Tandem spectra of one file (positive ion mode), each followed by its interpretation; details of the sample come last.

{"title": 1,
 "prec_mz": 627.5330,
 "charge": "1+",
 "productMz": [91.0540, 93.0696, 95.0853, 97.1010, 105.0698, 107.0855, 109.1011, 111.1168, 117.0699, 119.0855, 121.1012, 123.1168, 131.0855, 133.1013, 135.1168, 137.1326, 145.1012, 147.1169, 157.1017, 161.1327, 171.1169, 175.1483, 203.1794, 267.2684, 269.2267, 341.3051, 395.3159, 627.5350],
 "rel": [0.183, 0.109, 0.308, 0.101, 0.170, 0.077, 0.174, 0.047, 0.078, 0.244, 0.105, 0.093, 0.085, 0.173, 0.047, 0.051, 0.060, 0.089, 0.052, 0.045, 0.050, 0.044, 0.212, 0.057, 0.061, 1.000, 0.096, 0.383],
 "ion": ["C7H7+", "C7H9+", "C7H11+", "C7H13+", "C8H9+", "C8H11+", "C8H13+", "C8H15+", "C9H9+", "C9H11+", "C9H13+", "C9H15+", "C10H11+", "C10H13+", "C10H15+", "C10H17+", "C11H13+", "C11H15+", "C12H13+", "C12H17+", "C13H15+", "C13H19+", "C15H23+", "C18H35O+", "C20H29+", "C21H41O3+", "C24H43O4+", "C41H71O4+ (precursor)"]}
-> Ion formula probably C41H71O4+. RT = 1028 s

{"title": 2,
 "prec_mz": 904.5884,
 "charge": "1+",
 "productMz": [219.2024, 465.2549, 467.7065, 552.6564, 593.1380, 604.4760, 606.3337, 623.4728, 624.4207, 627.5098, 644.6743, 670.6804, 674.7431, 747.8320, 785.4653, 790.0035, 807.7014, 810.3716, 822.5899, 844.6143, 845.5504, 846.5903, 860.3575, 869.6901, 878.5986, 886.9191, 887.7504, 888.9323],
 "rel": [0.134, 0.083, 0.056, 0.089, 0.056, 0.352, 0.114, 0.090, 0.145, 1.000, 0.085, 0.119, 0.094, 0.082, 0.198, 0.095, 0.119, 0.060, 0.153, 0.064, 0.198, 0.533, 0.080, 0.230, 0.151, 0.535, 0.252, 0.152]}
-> Ion formula probably C47H87NO13P+. RT = 1030 s

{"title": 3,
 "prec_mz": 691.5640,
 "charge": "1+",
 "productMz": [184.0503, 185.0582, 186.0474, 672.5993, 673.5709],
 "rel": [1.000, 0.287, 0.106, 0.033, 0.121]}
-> Reads as inorganic or metal-containing ion. This scan alone may not settle the call. Estimated probability 0.78. RT = 1033 s

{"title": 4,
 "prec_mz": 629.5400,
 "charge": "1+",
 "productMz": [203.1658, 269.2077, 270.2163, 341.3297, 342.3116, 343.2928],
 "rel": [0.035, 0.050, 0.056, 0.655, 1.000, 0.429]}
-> Ion formula probably C41H71O4+. What was isolated is the M+2 isotope of that ion. RT = 1033 s

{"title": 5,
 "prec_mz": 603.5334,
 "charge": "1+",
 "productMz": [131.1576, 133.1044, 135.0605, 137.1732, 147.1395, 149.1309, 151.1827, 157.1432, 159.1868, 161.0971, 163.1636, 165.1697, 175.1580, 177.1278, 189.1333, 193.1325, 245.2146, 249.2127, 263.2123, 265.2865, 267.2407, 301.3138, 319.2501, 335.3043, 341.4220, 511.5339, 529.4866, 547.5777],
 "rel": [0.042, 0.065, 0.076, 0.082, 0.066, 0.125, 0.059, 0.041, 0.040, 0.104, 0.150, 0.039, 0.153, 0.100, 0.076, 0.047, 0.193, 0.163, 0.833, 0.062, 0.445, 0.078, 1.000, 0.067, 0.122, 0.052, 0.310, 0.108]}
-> Ion formula probably C39H71O4+. Much of the strong signal is not assigned to this ion. RT = 1042 s

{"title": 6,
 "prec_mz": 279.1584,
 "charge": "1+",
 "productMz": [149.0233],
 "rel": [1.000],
 "ion": ["C8H5O3+"]}
-> C16H23O4+; most likely C16H22O4 as [M+H]+. No structure assigned. Estimated probability 0.82. RT = 1043 s.
Candidates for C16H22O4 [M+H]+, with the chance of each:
Diisobutyl phthalate, CC(C)COC(=O)c1ccccc1C(=O)OCC(C)C (0.09)
Dibutyl phthalate, CCCCOC(=O)c1ccccc1C(=O)OCCCC (0.07)
Octyl hydrogen phthalate, CCCCCCCCOC(=O)c1ccccc1C(=O)O (0.06)
not listed (0.78)

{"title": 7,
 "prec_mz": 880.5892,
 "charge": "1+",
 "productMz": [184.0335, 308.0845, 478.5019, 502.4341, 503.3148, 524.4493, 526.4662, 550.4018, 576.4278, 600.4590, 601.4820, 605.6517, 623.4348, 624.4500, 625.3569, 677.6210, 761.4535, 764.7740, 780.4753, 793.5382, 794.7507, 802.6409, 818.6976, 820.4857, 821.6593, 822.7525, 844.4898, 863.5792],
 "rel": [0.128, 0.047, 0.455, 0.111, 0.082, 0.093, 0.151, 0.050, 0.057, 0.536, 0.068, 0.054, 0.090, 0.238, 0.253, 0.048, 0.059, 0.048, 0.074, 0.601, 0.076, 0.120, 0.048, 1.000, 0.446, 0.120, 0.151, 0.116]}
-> Ion formula probably C45H87NO13P+. This scan alone may not settle the call. RT = 1047 s

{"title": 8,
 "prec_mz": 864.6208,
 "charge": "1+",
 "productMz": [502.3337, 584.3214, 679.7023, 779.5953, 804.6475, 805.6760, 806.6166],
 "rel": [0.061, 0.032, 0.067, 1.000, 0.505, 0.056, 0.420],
 "ion": ["", "", "", "", "", "", "C44H88NO9S+"]}
-> Ion formula probably C46H90NO11S+. This scan alone may not settle the call. Estimated probability 0.75. RT = 1058 s

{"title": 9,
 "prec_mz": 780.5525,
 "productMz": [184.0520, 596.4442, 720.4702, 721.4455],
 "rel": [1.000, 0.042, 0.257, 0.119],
 "ion": ["", "C34H63NO5P+", "C41H69O8P+•", ""]}
-> Likely the lipid PC 36:5 (C44H78NO8P, [M+H]+). This scan alone may not settle the call. Estimated probability 0.79. RT = 1065 s

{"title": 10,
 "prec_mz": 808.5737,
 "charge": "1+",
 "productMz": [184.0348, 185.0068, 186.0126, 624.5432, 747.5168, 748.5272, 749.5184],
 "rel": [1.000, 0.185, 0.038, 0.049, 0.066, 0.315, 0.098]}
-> Ion formula probably C46H81NO8P+. What was isolated is the M+2 isotope of that ion. RT = 1066 s

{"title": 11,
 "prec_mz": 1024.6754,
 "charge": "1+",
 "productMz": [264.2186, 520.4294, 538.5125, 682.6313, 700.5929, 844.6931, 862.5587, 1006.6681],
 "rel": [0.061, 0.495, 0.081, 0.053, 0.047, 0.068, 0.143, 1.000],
 "ion": ["", "", "", "C42H84NO5+", "", "", "", "C52H96NO17+"]}
-> Ion formula probably C52H98NO18+. This scan alone may not settle the call. Estimated probability 0.71. RT = 1070 s

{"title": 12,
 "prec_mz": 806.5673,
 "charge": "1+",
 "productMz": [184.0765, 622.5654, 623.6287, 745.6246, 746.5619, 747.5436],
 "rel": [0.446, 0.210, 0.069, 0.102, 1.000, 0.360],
 "ion": ["", "", "", "", "C45H79O6P+•", ""]}
-> C46H81NO8P+; most likely C46H80NO8P as [M+H]+. No structure assigned. Estimated probability 0.81. RT = 1071 s

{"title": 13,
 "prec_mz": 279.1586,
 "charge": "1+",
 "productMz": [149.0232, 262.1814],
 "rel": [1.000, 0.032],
 "ion": ["C8H5O3+", ""]}
-> C16H23O4+; most likely C16H22O4 as [M+H]+. No structure assigned. Estimated probability 0.77. RT = 1072 s.
Candidates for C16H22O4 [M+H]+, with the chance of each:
Dibutyl phthalate, CCCCOC(=O)c1ccccc1C(=O)OCCCC (0.27)
Diisobutyl phthalate, CC(C)COC(=O)c1ccccc1C(=O)OCC(C)C (0.07)
Octyl hydrogen phthalate, CCCCCCCCOC(=O)c1ccccc1C(=O)O (0.06)
not listed (0.60)

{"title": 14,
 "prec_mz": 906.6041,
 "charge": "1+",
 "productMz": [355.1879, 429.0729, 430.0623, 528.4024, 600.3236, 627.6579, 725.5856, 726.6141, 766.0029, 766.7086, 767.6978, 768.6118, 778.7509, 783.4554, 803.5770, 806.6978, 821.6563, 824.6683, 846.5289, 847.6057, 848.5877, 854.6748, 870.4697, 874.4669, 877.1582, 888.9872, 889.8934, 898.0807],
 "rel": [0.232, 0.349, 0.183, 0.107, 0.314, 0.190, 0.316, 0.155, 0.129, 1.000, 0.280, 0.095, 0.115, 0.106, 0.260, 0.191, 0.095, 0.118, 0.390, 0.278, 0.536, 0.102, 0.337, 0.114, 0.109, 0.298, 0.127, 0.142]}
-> Ion formula probably C47H89NO13P+. Much of the strong signal is not assigned to this ion. RT = 1080 s

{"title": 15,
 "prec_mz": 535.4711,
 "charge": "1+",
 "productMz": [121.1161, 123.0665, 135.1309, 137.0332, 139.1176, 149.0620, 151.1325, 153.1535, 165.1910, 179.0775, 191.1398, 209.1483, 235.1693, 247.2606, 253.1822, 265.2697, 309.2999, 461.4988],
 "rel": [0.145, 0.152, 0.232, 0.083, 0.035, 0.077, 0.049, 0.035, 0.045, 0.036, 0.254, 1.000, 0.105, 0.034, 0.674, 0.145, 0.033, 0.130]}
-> Ion formula C34H63O4+; adduct and structure open. This scan alone may not settle the call. RT = 1085 s

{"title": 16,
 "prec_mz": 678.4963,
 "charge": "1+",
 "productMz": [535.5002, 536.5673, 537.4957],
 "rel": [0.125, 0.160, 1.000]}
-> Reads as inorganic or metal-containing ion. This scan alone may not settle the call. Estimated probability 0.78. RT = 1087 s

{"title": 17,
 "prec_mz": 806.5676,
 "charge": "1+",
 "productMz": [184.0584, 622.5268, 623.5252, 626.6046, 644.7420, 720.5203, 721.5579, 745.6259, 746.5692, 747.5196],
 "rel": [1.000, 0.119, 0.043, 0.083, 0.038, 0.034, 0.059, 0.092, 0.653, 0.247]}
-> Ion formula probably C46H81NO8P+. RT = 1092 s

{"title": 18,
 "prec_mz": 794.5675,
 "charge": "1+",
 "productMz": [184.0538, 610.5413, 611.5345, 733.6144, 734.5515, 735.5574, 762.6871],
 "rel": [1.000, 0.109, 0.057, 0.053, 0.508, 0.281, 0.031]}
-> Ion formula probably C45H81NO8P+. This scan alone may not settle the call. RT = 1094 s

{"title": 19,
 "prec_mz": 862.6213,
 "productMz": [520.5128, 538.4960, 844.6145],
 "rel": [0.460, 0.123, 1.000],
 "ion": ["", "", "C46H86NO12+"]}
-> Likely the lipid Hex2Cer 34:1;O2 (C46H87NO13, [M+H]+). Estimated probability 0.81. RT = 1104 s

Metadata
Source: Homo sapiens
MS platform: LTQ Velos ETD
Material: blood plasma
Method: LC-MS/MS lipidomics positive mode
Clinical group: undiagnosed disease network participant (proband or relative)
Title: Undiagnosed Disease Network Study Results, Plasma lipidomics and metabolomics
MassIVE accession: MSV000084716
